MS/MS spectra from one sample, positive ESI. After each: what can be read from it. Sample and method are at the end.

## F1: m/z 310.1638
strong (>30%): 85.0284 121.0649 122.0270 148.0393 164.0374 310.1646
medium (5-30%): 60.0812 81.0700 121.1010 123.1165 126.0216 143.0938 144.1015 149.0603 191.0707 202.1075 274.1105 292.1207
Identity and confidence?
Fragments with one fitting formula: 123.1165 C9H15+, 121.1010 C9H13+, 121.0649 C8H9O+, 85.0284 C4H5O2+, 81.0700 C6H9+, 60.0812 C3H10N+. tR 2.7 min.

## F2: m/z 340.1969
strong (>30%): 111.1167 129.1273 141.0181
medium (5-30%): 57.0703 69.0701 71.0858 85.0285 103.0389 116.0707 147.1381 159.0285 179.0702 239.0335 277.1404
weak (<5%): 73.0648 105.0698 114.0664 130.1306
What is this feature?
Fragments with one fitting formula: 147.1381 C8H19O2+, 129.1273 C8H17O+, 116.0707 C5H10NO2+, 111.1167 C8H15+, 103.0389 C4H7O3+, 85.0285 C4H5O2+, 71.0858 C5H11+, 69.0701 C5H9+, 57.0703 C4H9+. tR 2.8 min.

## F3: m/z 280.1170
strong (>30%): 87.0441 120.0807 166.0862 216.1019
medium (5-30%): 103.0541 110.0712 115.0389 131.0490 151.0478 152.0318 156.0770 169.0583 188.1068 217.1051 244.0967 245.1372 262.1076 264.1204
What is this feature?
Tentatively 5-[[(1S)-1-carboxy-2-phenylethyl]amino]-5-oxopentanoic acid, O=C(O)CCCC(=O)NC(Cc1ccccc1)C(=O)O (C14H17NO5, [M+H]+). Class: Carboxylic acids and derivatives. tR 2.9 min.
Peaks: 87.0441: C4H7O2+ (loss of C10H11NO3); 103.0541: C8H7+ (loss of C6H11NO5); 115.0389: C5H7O3+ (loss of C9H11NO2); 120.0807: C8H10N+ (loss of C6H8O5); 131.0490: C9H7O+ (loss of C5H11NO4); 166.0862: C9H12NO2+ (loss of C5H6O3); 188.1068: C12H14NO+ (loss of C2H4O4); 216.1019: C13H14NO2+ (loss of CH2O2 + H2O); 244.0967: C14H14NO3+ (loss of 2 H2O); 262.1076: C14H16NO4+ (loss of H2O)
Chance of each structure for C14H17NO5 [M+H]+: 5-[[(1S)-1-carboxy-2-phenylethyl]amino]-5-oxopentanoic acid, O=C(O)CCCC(=O)NC(Cc1ccccc1)C(=O)O (60%); something else (40%)

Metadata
Organism or sample type: Homo sapiens
Acquired on: Q Exactive
Preparation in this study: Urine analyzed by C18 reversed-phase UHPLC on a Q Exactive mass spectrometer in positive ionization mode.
Material: urine
Clinical group: healthy
Method: C18 RP-UHPLC positive mode, Q Exactive
Study: SEED Grants - - Urine
Repository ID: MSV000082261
